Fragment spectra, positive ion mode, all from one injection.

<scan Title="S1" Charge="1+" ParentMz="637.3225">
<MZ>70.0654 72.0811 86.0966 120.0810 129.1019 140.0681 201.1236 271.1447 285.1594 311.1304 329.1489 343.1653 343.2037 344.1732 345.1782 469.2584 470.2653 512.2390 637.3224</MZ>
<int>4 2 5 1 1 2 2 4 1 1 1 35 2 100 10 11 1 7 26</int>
<ann>"" "" "C5H12N+" "" "" "" "" "" "" "" "" "C19H23N2O4+" "" "C19H24N2O4+•" "" "" "" "C27H34N3O7+" "C34H45N4O8+ (precursor)"</ann>
</scan>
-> Ion C34H45N4O8+, likely [2M+H]+ of C17H22N2O4; structure open. This ion alone may not settle the call. Eluted at 3.6 min.

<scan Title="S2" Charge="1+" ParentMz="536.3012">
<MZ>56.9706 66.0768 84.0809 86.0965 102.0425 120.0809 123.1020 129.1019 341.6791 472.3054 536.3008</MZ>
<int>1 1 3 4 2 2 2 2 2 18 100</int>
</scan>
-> By mass alone: 120.0809 C8H10N+, 86.0965 C5H12N+, 84.0809 C5H10N+. Often a marker: 86.0965 (leucine or isoleucine immonium), 84.0809 (lysine or pipecolate immonium); isomers are possible. Formula: undetermined. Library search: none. Eluted at 3.6 min.

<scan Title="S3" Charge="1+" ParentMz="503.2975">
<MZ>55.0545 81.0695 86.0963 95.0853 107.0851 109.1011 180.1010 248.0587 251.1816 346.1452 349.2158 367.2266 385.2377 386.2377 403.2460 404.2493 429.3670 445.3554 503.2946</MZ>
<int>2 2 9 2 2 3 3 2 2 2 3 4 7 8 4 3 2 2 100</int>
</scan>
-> By mass alone: 109.1011 C8H13+, 107.0851 C8H11+, 95.0853 C7H11+, 86.0963 C5H12N+, 81.0695 C6H9+, 55.0545 C4H7+. Often a marker: 86.0963 (leucine or isoleucine immonium); isomers are possible. Formula: undetermined. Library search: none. Eluted at 3.6 min.

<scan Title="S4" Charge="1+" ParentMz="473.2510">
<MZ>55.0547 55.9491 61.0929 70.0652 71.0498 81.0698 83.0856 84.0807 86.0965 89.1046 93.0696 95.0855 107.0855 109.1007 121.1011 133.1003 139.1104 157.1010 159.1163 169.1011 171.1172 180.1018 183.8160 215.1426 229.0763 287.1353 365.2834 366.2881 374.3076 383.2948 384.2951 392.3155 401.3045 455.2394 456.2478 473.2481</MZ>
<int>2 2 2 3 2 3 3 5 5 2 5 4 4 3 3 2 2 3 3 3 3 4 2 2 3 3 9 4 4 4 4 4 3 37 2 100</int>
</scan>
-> Losses from the precursor: H2O to 455.2394. By mass alone: 171.1172 C13H15+, 169.1011 C13H13+, 159.1163 C12H15+, 157.1010 C12H13+, 121.1011 C9H13+, 109.1007 C8H13+, 107.0855 C8H11+, 95.0855 C7H11+, 93.0696 C7H9+, 86.0965 C5H12N+, 84.0807 C5H10N+, 83.0856 C6H11+, 81.0698 C6H9+, 71.0498 C4H7O+, 70.0652 C4H8N+, 55.0547 C4H7+. Formula: undetermined. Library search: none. Eluted at 3.7 min.

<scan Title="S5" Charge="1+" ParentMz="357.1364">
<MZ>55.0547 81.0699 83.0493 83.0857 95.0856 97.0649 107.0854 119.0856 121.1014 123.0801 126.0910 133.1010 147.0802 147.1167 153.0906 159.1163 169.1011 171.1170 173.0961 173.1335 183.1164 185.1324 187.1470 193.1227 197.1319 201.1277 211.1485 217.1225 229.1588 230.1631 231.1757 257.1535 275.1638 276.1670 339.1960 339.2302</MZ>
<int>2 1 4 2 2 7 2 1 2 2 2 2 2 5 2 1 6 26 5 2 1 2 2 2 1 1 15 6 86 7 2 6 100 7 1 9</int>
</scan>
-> By mass alone: 171.1170 C13H15+, 169.1011 C13H13+, 97.0649 C6H9O+. Tentative formulas, best first: C17H25O6S+, score 0.28. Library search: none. Eluted at 3.6 min.

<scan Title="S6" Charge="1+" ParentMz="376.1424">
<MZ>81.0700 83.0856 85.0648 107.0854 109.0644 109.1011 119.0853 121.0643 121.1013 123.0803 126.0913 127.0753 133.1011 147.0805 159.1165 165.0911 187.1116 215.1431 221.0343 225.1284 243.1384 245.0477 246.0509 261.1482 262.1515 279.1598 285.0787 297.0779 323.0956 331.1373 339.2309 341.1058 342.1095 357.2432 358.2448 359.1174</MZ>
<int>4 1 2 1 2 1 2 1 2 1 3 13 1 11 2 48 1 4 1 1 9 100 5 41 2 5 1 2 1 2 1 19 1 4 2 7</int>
<ann>"" "" "" "" "" "" "" "" "" "" "" "C7H11O2+" "" "C10H11O+" "" "C10H13O2+" "" "C15H19O+" "" "" "" "C10H13O5S+" "" "" "" "C16H23O4+ (H3NO3S lost)" "" "" "" "" "" "C16H21O6S+ (H2O + NH3 lost)" "" "" "" "C16H23O7S+ (NH3 lost)"</ann>
</scan>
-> [M+NH4]+ of C16H22O7S; best candidate, uncertain: Cc1c(C)c2c(c(C)c1OS(=O)(=O)O)CCC(C)(CCC(=O)O)O2. Eluted at 3.7 min.
Chance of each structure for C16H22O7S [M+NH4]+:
- Cc1c(C)c2c(c(C)c1OS(=O)(=O)O)CCC(C)(CCC(=O)O)O2 (0.54)
- Cc1c(C)c(OS(=O)(=O)O)c(C)c(CCC2(C)CCC(=O)O2)c1O (0.14)
- not listed (0.32)

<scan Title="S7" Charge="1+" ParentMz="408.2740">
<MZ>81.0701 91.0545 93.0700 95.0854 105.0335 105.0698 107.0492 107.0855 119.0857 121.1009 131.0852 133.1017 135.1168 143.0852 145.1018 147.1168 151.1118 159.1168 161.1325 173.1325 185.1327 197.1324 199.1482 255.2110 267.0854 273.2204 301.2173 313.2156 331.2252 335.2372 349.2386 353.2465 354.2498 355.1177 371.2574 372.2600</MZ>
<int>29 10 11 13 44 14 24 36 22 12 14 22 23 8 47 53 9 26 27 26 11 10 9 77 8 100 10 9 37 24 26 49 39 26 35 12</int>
<ann>"C6H9+" "C7H7+" "C7H9+" "C7H11+" "C7H5O+" "C8H9+" "C7H7O+" "C8H11+" "C9H11+" "C9H13+" "C10H11+" "C10H13+" "C10H15+" "C11H11+" "C11H13+" "C11H15+" "C10H15O+" "C12H15+" "C12H17+" "C13H17+" "C14H17+" "C15H17+" "C15H19+" "C19H27+" "" "C19H29O+" "C20H29O2+" "C21H29O2+ (C2H9NO3 lost)" "C21H31O3+ (C2H7NO2 lost)" "" "C21H33O4+ (C2H5NO lost)" "" "" "" "" ""</ann>
</scan>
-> Ion C23H38NO5+, likely [M+NH4]+ of C23H34O5; structure open. Eluted at 3.6 min.

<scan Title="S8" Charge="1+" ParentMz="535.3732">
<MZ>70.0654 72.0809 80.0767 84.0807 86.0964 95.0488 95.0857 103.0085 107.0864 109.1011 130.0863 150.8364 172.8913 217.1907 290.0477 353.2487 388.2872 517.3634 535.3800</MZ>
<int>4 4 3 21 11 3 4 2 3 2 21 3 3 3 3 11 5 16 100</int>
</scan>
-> Losses from the precursor: H2O to 517.3634. By mass alone: 130.0863 C6H12NO2+, 109.1011 C8H13+, 95.0857 C7H11+, 86.0964 C5H12N+, 84.0807 C5H10N+, 72.0809 C4H10N+, 70.0654 C4H8N+. Often a marker: 86.0964 (leucine or isoleucine immonium), 84.0807 (lysine or pipecolate immonium), 70.0654 (proline immonium); isomers are possible. Formula: undetermined. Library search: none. Eluted at 3.7 min.

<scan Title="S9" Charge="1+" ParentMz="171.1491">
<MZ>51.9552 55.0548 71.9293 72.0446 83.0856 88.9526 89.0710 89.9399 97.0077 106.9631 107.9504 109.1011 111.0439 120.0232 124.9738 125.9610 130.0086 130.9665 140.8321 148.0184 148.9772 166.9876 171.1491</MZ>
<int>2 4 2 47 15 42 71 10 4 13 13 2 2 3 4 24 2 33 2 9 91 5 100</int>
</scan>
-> Best ion formula, uncertain: C9H19N2O+. Eluted at 3.7 min.

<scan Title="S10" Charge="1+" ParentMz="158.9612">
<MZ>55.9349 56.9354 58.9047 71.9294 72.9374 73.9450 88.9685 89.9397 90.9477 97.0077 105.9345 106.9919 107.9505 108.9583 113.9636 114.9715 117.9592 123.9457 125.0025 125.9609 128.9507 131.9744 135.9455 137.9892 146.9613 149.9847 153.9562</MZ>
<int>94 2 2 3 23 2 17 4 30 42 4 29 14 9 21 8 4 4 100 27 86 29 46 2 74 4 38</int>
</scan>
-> Likely inorganic or metal-containing ion. Eluted at 3.7 min.

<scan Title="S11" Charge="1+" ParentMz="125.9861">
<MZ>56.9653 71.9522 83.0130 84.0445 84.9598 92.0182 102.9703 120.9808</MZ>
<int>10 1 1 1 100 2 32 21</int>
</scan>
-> Probably not a sample metabolite as such: calcium adduct ion, CaC3H4NO2+. Eluted at 3.6 min.

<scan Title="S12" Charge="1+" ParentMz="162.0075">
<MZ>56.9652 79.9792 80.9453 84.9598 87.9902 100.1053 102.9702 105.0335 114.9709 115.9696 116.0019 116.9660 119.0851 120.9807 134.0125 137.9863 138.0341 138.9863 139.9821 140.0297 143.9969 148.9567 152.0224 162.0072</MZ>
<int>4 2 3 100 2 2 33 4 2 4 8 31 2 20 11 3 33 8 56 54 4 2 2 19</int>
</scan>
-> Likely inorganic or metal-containing ion. Eluted at 3.6 min.

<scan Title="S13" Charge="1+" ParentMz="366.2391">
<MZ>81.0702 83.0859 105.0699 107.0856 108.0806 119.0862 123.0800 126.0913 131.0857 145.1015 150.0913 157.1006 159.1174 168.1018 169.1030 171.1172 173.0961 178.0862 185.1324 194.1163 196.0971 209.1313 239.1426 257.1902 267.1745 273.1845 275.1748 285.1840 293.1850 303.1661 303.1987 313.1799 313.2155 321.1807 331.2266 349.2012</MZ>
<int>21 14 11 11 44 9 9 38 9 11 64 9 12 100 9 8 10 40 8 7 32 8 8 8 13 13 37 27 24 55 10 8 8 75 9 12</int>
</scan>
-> Losses from the precursor: C2H7N to 321.1807, C3H9NO2 to 275.1748. By mass alone: 171.1172 C13H15+, 159.1174 C12H15+, 157.1006 C12H13+, 150.0913 C9H12NO+, 145.1015 C11H13+, 131.0857 C10H11+, 126.0913 C7H12NO+, 119.0862 C9H11+, 108.0806 C7H10N+, 107.0856 C8H11+, 105.0699 C8H9+, 83.0859 C6H11+, 81.0702 C6H9+. Tentative formulas, best first: C19H32N3O4+, score 0.26. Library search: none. Eluted at 3.7 min.

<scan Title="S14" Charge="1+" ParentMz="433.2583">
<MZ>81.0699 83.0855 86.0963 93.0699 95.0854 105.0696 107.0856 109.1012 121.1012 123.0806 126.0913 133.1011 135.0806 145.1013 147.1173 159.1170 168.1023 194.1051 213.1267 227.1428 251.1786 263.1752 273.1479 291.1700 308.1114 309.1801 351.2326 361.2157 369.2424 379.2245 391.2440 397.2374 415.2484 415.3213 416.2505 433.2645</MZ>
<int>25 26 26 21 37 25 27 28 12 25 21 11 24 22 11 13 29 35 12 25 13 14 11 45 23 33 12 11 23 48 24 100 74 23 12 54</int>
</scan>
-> Losses from the precursor: H2O to 415.2484, 2 H2O to 397.2374, CH2O2 + H2O to 369.2424. By mass alone: 159.1170 C12H15+, 147.1173 C11H15+, 145.1013 C11H13+, 135.0806 C9H11O+, 133.1011 C10H13+, 126.0913 C7H12NO+, 123.0806 C8H11O+, 121.1012 C9H13+, 109.1012 C8H13+, 107.0856 C8H11+, 105.0696 C8H9+, 95.0854 C7H11+, 93.0699 C7H9+, 86.0963 C5H12N+, 83.0855 C6H11+, 81.0699 C6H9+. Often a marker: 86.0963 (leucine or isoleucine immonium); isomers are possible. Formula: undetermined. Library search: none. Eluted at 3.7 min.

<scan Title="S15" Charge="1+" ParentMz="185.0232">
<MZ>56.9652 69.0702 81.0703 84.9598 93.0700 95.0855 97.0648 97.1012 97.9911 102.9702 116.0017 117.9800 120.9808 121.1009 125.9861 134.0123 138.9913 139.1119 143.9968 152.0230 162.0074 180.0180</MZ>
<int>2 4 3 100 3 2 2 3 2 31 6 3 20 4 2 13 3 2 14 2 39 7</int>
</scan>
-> Probably not a sample metabolite as such: calcium adduct ion, CaC5H9N2O3+. Eluted at 3.7 min.

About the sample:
Organism or sample type: Rattus norvegicus
Acquired on: maXis
Sample: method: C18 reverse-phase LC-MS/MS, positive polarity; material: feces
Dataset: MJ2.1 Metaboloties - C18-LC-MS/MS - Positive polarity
